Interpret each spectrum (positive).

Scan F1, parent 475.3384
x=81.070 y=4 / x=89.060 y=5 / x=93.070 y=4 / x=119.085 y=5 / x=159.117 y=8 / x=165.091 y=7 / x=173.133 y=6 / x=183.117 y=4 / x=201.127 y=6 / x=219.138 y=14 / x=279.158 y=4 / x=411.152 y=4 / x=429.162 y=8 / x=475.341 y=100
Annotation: Ion C27H48NaO5+, likely [M+Na]+ of C27H48O5; structure open. Elutes at 5.0 min.
Peak assignments: 475.341 C27H48NaO5+ precursor | 279.158 C16H23O4+ (C11H25NaO lost) | 219.138 C14H19O2+ | 201.127 C14H17O+ | 183.117 C14H15+ | 173.133 C13H17+ | 165.091 C10H13O2+ | 159.117 C12H15+ | 119.085 C9H11+ | 93.070 C7H9+ | 81.070 C6H9+

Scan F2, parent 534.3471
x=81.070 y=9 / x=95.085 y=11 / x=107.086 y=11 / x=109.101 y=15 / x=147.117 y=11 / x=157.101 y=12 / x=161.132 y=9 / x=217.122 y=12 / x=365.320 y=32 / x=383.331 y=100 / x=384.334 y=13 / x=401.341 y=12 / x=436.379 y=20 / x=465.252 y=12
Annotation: Best ion formula, uncertain: C27H52NO7S+. This scan alone may not settle the call. Elutes at 4.9 min.

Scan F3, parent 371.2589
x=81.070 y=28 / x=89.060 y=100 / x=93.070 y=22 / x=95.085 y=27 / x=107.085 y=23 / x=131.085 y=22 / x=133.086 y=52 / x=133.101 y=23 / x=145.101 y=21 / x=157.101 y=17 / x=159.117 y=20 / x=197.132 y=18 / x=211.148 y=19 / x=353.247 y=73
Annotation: By mass alone: 159.117 C12H15+, 157.101 C12H13+, 145.101 C11H13+, 131.085 C10H11+, 107.085 C8H11+, 95.085 C7H11+, 93.070 C7H9+, 89.060 C4H9O2+, 81.070 C6H9+. No formula scored well. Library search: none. Elutes at 4.8 min.

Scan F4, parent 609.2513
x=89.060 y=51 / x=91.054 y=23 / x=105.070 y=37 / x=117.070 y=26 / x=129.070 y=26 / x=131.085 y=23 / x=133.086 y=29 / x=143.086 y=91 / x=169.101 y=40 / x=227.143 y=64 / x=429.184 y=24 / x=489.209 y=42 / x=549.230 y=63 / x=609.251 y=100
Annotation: Ion C28H42NaO13+, likely [M+Na]+ of C28H42O13; structure open. Elutes at 5.0 min.
Peak assignments: 609.251 C28H42NaO13+ precursor | 549.230 C26H38NaO11+ (C2H4O2 lost) | 227.143 C16H19O+ | 169.101 C13H13+ | 143.086 C11H11+ | 131.085 C10H11+ | 129.070 C10H9+ | 117.070 C9H9+ | 105.070 C8H9+ | 91.054 C7H7+ | 89.060 C4H9O2+

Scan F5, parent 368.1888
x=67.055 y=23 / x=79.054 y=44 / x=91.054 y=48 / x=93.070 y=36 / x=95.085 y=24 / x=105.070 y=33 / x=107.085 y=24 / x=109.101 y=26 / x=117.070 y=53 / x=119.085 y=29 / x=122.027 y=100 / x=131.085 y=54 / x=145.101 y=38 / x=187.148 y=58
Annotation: Ion C19H30NO4S+, likely [M+H]+ of C19H29NO4S; structure open. Elutes at 4.7 min.
Peak assignments: 187.148 C14H19+ (C5H11NO4S lost) | 145.101 C11H13+ | 131.085 C10H11+ | 122.027 C3H8NO2S+ | 119.085 C9H11+ | 117.070 C9H9+ | 109.101 C8H13+ | 107.085 C8H11+ | 105.070 C8H9+ | 95.085 C7H11+ | 93.070 C7H9+ | 91.054 C7H7+ | 79.054 C6H7+ | 67.055 C5H7+

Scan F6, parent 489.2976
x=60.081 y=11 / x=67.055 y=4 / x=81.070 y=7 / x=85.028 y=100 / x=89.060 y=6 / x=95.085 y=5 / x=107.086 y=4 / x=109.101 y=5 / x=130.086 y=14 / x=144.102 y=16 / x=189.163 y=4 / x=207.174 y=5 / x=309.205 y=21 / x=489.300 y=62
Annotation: By mass alone: 144.102 C7H14NO2+, 130.086 C6H12NO2+, 109.101 C8H13+, 95.085 C7H11+, 89.060 C4H9O2+, 85.028 C4H5O2+, 81.070 C6H9+, 60.081 C3H10N+. Candidate ion formulas, none certain: C24H45N2O6S+ (score 0.13, explains 100%). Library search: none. Elutes at 4.8 min.

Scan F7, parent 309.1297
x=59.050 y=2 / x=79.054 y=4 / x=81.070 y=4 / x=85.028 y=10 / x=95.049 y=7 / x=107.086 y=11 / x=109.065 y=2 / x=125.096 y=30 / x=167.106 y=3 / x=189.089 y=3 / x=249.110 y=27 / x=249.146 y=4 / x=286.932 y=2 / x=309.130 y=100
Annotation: Best ion formula, uncertain: C14H22NaO6+. This scan alone may not settle the call. Elutes at 4.8 min.
Peak assignments: 309.130 C14H22NaO6+ precursor | 249.110 C12H18NaO4+ (C2H4O2 lost) | 189.089 C10H14NaO2+ (C4H8O4 lost) | 167.106 C10H15O2+ (C4H7NaO4 lost) | 125.096 C8H13O+ (C6H9NaO5 lost) | 109.065 C7H9O+ | 107.086 C8H11+ | 95.049 C6H7O+ | 85.028 C4H5O2+ | 81.070 C6H9+ | 79.054 C6H7+ | 59.050 C3H7O+

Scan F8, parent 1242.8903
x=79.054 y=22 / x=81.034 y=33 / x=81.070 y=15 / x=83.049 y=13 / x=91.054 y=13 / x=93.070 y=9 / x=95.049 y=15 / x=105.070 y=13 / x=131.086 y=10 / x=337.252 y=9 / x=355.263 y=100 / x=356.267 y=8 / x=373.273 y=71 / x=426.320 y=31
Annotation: By mass alone: 131.086 C10H11+, 105.070 C8H9+, 95.049 C6H7O+, 93.070 C7H9+, 91.054 C7H7+, 83.049 C5H7O+, 81.070 C6H9+, 81.034 C5H5O+, 79.054 C6H7+. No formula scored well. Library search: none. Elutes at 5.0 min.

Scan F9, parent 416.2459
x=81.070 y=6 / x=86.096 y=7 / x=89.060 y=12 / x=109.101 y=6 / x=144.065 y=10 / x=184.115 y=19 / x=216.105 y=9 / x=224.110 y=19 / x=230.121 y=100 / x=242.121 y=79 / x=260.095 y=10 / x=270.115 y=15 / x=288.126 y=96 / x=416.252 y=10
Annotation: Best ion formula, uncertain: C17H38NO10+. This scan alone may not settle the call. Elutes at 4.8 min.

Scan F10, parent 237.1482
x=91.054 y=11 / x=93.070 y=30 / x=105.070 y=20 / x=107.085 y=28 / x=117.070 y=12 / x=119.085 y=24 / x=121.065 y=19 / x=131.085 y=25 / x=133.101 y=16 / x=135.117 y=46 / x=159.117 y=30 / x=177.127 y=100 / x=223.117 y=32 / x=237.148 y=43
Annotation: Ion C14H21O3+, likely [M+H]+ of C14H20O3; structure open. Elutes at 4.9 min.
Peak assignments: 237.148 C14H21O3+ precursor | 177.127 C12H17O+ (C2H4O2 lost) | 159.117 C12H15+ (C2H6O3 lost) | 135.117 C10H15+ (C4H6O3 lost) | 131.085 C10H11+ (C4H10O3 lost) | 121.065 C8H9O+ (C6H12O2 lost) | 119.085 C9H11+ (C5H10O3 lost) | 117.070 C9H9+ (C5H12O3 lost) | 107.085 C8H11+ (C6H10O3 lost) | 105.070 C8H9+ (C6H12O3 lost) | 93.070 C7H9+ (C7H12O3 lost) | 91.054 C7H7+ (C7H14O3 lost)

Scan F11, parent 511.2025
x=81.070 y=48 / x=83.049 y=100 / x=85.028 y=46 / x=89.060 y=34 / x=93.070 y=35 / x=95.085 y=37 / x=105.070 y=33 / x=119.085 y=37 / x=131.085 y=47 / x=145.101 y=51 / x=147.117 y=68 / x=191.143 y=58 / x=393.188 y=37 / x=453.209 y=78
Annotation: By mass alone: 147.117 C11H15+, 145.101 C11H13+, 131.085 C10H11+, 119.085 C9H11+, 105.070 C8H9+, 95.085 C7H11+, 93.070 C7H9+, 89.060 C4H9O2+, 85.028 C4H5O2+, 83.049 C5H7O+, 81.070 C6H9+. No formula scored well. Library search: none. Elutes at 4.7 min.

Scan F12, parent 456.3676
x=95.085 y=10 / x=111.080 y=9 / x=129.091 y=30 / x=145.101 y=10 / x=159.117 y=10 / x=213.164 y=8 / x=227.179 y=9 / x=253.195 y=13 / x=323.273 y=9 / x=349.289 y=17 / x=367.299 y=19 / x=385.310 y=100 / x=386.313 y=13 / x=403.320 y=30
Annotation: Tentatively CC(O)C(O)CCC(C)C1CCC2C3C(O)CC4CC(O)CCC4(C)C3CC(O)C12C or a related isomer (C26H46O5, [M+NH4]+). Likely class: Steroids and steroid derivatives. Elutes at 4.8 min.
Peak assignments: 403.320 C26H43O3+ (2 H2O + NH3 lost) | 385.310 C26H41O2+ (H9NO3 lost) | 367.299 C26H39O+ (H11NO4 lost) | 323.273 C24H35+ (C2H15NO5 lost) | 227.179 C17H23+ | 213.164 C16H21+ | 159.117 C12H15+ | 145.101 C11H13+ | 129.091 C7H13O2+ | 111.080 C7H11O+ | 95.085 C7H11+
Possible structures for C26H46O5 [M+NH4]+ (probability): CC(O)C(O)CCC(C)C1CCC2C3C(O)CC4CC(O)CCC4(C)C3CC(O)C12C, p=0.22 | CC(CCC(O)CCO)C1CCC2C3C(O)CC4CC(O)CCC4(C)C3CC(O)C12C, p=0.13 | none of these, p=0.65

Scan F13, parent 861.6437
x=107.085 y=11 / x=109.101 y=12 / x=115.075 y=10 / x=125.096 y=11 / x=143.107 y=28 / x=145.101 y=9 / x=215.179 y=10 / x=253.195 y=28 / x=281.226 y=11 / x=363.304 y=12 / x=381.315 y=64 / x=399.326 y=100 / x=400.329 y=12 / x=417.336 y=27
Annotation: By mass alone: 145.101 C11H13+, 143.107 C8H15O2+, 109.101 C8H13+, 107.085 C8H11+. No formula scored well. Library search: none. Elutes at 4.9 min.

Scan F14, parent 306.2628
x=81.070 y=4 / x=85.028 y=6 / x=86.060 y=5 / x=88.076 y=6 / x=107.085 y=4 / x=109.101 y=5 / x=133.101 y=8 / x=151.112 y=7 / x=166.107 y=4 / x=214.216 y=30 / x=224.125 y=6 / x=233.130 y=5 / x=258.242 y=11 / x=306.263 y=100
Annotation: Best ion formula, uncertain: C16H36NO4+. This scan alone may not settle the call. Elutes at 4.7 min.
Peak assignments: 306.263 C16H36NO4+ precursor | 258.242 C15H32NO2+ (CH4O2 lost) | 214.216 C13H28NO+ (C3H8O3 lost) | 166.107 C6H16NO4+ (C10H20 lost) | 151.112 C10H15O+ (C6H21NO3 lost) | 109.101 C8H13+ (C8H23NO4 lost) | 107.085 C8H11+ (C8H25NO4 lost) | 88.076 C4H10NO+ | 86.060 C4H8NO+ | 85.028 C4H5O2+ | 81.070 C6H9+
Possible structures for C16H35NO4 [M+H]+ (probability): 3-[decyl(2,3-dihydroxypropyl)amino]propane-1,2-diol, CCCCCCCCCCN(CC(O)CO)CC(O)CO, p=0.06 | CCCCCCCCCC[N+]([O-])(CCO)CCOCCO (in silico), p=0.04 | none of these, p=0.90

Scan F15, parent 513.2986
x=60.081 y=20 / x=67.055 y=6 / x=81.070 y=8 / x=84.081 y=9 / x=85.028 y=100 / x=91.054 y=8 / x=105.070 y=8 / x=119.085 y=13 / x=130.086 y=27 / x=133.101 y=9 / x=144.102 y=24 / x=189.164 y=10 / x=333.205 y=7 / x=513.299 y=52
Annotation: By mass alone: 144.102 C7H14NO2+, 130.086 C6H12NO2+, 119.085 C9H11+, 105.070 C8H9+, 91.054 C7H7+, 85.028 C4H5O2+, 84.081 C5H10N+, 81.070 C6H9+, 67.055 C5H7+, 60.081 C3H10N+. Candidate ion formulas, none certain: C26H45N2O6S+ (score 0.43, explains 100%). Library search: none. Elutes at 4.8 min.

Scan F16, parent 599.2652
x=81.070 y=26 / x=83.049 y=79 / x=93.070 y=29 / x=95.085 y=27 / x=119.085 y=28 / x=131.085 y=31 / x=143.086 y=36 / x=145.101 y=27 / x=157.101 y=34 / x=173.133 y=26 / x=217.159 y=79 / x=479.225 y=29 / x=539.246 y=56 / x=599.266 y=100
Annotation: Precursor loses C2H4O2 to 539.246. By mass alone: 173.133 C13H17+, 157.101 C12H13+, 145.101 C11H13+, 143.086 C11H11+, 131.085 C10H11+, 119.085 C9H11+, 95.085 C7H11+, 93.070 C7H9+, 83.049 C5H7O+, 81.070 C6H9+. Candidate ion formulas, none certain: C24H43N2O15+ (score 0.42, explains 100%). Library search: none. Elutes at 4.9 min.

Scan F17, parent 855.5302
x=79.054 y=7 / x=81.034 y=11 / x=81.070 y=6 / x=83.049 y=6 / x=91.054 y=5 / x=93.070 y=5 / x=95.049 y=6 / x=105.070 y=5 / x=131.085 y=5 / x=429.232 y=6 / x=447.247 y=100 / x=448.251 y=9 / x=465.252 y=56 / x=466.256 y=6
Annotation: By mass alone: 131.085 C10H11+, 105.070 C8H9+, 95.049 C6H7O+, 93.070 C7H9+, 91.054 C7H7+, 83.049 C5H7O+, 81.070 C6H9+, 81.034 C5H5O+, 79.054 C6H7+. No formula scored well. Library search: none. Elutes at 5.0 min.

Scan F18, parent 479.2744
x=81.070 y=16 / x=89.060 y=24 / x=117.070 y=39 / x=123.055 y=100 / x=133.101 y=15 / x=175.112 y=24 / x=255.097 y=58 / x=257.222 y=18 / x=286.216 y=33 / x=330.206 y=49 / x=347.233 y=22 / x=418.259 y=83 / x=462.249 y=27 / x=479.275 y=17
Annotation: Best ion formula, uncertain: C25H39N2O7+. Elutes at 4.7 min.
Peak assignments: 479.275 C25H39N2O7+ precursor | 462.249 C25H36NO7+ (NH3 lost) | 418.259 C24H36NO5+ (CH3NO2 lost) | 347.233 C20H31N2O3+ (C5H8O4 lost) | 330.206 C20H28NO3+ (C5H11NO4 lost) | 286.216 C19H28NO+ (C6H11NO6 lost) | 257.222 C14H29N2O2+ | 255.097 C11H15N2O5+ | 175.112 C12H15O+ | 123.055 C6H7N2O+ | 117.070 C9H9+ | 81.070 C6H9+

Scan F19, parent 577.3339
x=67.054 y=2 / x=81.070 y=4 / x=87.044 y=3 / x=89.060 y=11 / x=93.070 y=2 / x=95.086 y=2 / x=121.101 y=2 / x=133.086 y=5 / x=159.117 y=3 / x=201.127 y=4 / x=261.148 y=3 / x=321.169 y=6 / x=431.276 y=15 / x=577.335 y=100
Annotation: Best ion formula, uncertain: C30H50NaO9+. Elutes at 4.9 min.
Peak assignments: 577.335 C30H50NaO9+ precursor | 431.276 C24H40NaO5+ (C6H10O4 lost) | 321.169 C18H25O5+ | 261.148 C16H21O3+ | 201.127 C14H17O+ | 159.117 C12H15+ | 121.101 C9H13+ | 95.086 C7H11+ | 93.070 C7H9+ | 89.060 C4H9O2+ | 87.044 C4H7O2+ | 81.070 C6H9+ | 67.054 C5H7+

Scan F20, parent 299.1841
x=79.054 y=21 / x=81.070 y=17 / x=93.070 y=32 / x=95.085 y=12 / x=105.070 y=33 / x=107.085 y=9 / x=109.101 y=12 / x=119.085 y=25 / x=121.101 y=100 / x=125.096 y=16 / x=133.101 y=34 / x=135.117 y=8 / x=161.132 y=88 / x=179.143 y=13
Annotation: Ion C16H27O5+, likely [M+H]+ of C16H26O5; structure open. Elutes at 4.9 min.
Peak assignments: 179.143 C12H19O+ (C4H8O4 lost) | 161.132 C12H17+ (C4H10O5 lost) | 135.117 C10H15+ (C6H12O5 lost) | 125.096 C8H13O+ (C8H14O4 lost) | 121.101 C9H13+ (C7H14O5 lost) | 119.085 C9H11+ (C7H16O5 lost) | 109.101 C8H13+ (C8H14O5 lost) | 107.085 C8H11+ (C8H16O5 lost) | 105.070 C8H9+ (C8H18O5 lost) | 95.085 C7H11+ | 93.070 C7H9+ | 81.070 C6H9+ | 79.054 C6H7+

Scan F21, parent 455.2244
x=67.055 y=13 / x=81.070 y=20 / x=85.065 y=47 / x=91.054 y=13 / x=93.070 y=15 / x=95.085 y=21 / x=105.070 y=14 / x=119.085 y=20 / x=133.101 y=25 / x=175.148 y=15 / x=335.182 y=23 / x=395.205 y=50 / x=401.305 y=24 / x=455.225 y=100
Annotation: Ion C21H36NaO9+, likely [M+Na]+ of C21H36O9; structure open. Elutes at 4.8 min.
Peak assignments: 455.225 C21H36NaO9+ precursor | 335.182 C17H28NaO5+ (C4H8O4 lost) | 175.148 C13H19+ | 119.085 C9H11+ | 105.070 C8H9+ | 95.085 C7H11+ | 93.070 C7H9+ | 91.054 C7H7+ | 85.065 C5H9O+ | 81.070 C6H9+ | 67.055 C5H7+

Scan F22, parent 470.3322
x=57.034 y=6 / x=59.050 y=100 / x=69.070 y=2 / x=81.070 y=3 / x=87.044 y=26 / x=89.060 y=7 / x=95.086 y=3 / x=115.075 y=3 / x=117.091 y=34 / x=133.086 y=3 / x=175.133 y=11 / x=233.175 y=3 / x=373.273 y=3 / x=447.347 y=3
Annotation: Best ion formula, uncertain: C22H48NO9+. Elutes at 4.9 min.
Peak assignments: 175.133 C9H19O3+ | 117.091 C6H13O2+ | 89.060 C4H9O2+ | 87.044 C4H7O2+ | 59.050 C3H7O+ | 57.034 C3H5O+

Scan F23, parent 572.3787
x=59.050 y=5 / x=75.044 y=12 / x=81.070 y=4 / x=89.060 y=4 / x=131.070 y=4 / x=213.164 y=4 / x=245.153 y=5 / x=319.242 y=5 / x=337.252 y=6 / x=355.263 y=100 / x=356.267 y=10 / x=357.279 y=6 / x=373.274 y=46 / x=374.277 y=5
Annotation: Ion C30H54NO9+, likely [M+NH4]+ of C30H50O9; structure open. Much of the strong signal is not assigned to this ion. Elutes at 4.9 min.

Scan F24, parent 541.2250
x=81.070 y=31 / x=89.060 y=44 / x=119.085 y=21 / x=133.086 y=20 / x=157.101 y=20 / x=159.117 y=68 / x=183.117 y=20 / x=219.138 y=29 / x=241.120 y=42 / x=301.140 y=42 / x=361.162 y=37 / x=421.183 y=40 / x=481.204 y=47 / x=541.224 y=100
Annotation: Precursor loses C2H4O2 to 481.204, C6H12O6 to 361.162. By mass alone: 159.117 C12H15+, 157.101 C12H13+, 119.085 C9H11+, 89.060 C4H9O2+, 81.070 C6H9+. No formula scored well. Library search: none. Elutes at 4.8 min.

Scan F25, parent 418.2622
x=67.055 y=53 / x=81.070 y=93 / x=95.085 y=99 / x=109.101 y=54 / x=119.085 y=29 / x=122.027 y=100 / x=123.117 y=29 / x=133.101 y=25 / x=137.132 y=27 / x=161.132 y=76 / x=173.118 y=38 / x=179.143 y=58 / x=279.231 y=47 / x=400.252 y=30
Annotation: Ion C21H40NO5S+, likely [M+H]+ of C21H39NO5S; structure open. Elutes at 4.7 min.
Peak assignments: 400.252 C21H38NO4S+ (H2O lost) | 279.231 C18H31O2+ (C3H9NO3S lost) | 179.143 C12H19O+ | 173.118 C9H17O3+ | 161.132 C12H17+ | 137.132 C10H17+ | 123.117 C9H15+ | 122.027 C3H8NO2S+ | 119.085 C9H11+ | 109.101 C8H13+ | 95.085 C7H11+ | 81.070 C6H9+ | 67.055 C5H7+
Possible structures for C21H39NO5S [M+H]+ (probability): CCCCCC(O)C(CC=CCCCCCCCC(=O)O)SCC(N)C(=O)O (in silico), p=0.12 | none of these, p=0.88

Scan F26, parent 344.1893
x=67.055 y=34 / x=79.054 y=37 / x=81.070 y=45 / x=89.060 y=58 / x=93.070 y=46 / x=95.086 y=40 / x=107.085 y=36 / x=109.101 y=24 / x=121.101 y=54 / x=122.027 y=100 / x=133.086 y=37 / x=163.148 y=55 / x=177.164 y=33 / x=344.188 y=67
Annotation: Composition C17H30NO4S+; not identified further. Likely class: Carboxylic acids and derivatives. This scan alone may not settle the call. Elutes at 4.7 min.
Peak assignments: 344.188 C17H30NO4S+ precursor | 177.164 C13H21+ (C4H9NO4S lost) | 163.148 C12H19+ (C5H11NO4S lost) | 122.027 C3H8NO2S+ | 121.101 C9H13+ | 109.101 C8H13+ | 107.085 C8H11+ | 95.086 C7H11+ | 93.070 C7H9+ | 81.070 C6H9+ | 79.054 C6H7+ | 67.055 C5H7+

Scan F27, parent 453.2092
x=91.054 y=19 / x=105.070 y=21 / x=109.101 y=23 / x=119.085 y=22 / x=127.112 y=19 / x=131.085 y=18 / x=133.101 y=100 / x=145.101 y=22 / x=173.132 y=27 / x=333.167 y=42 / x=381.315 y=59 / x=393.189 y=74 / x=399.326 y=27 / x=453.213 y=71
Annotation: Precursor loses C2H4O2 to 393.189. By mass alone: 173.132 C13H17+, 145.101 C11H13+, 131.085 C10H11+, 127.112 C8H15O+, 119.085 C9H11+, 109.101 C8H13+, 105.070 C8H9+, 91.054 C7H7+. No formula scored well. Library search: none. Elutes at 5.0 min.

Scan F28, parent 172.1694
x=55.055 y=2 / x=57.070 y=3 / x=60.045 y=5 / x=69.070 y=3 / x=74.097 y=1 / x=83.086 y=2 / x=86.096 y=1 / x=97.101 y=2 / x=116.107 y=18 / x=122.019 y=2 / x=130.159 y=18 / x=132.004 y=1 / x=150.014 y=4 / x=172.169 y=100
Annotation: [M+H]+ of C10H21NO; best candidate, uncertain: N,N-Dibutylacetamide, CCCCN(CCCC)C(C)=O. Elutes at 4.7 min.
Peak assignments: 172.169 C10H22NO+ precursor | 130.159 C8H20N+ (C2H2O lost) | 116.107 C6H14NO+ (C4H8 lost) | 97.101 C7H13+ (C3H9NO lost) | 86.096 C5H12N+ (C5H10O lost) | 83.086 C6H11+ (C4H11NO lost) | 74.097 C4H12N+ (C6H10O lost) | 69.070 C5H9+ (C5H13NO lost) | 60.045 C2H6NO+ (C8H16 lost) | 57.070 C4H9+ (C6H13NO lost) | 55.055 C4H7+ (C6H15NO lost)
Possible structures for C10H21NO [M+H]+ (probability): N,N-Dibutylacetamide, CCCCN(CCCC)C(C)=O, p=0.69 | none of these, p=0.31

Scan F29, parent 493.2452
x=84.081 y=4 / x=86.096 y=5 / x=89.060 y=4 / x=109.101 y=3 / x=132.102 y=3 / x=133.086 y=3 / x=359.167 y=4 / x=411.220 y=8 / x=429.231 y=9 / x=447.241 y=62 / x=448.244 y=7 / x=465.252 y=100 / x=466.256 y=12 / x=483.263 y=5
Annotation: Precursor loses CO to 465.252, CH2O2 to 447.241. No formula scored well. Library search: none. Elutes at 4.9 min.

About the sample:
Organism or sample type: Homo sapiens
Instrument: Q Exactive
Study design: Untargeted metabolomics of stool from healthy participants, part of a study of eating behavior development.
Method: C18 RP-UHPLC, Q Exactive, positive mode
Extract: ethanol-water (9:1)
Material: stool
Clinical group: healthy
Project: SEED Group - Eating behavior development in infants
Tags: Metabolomics
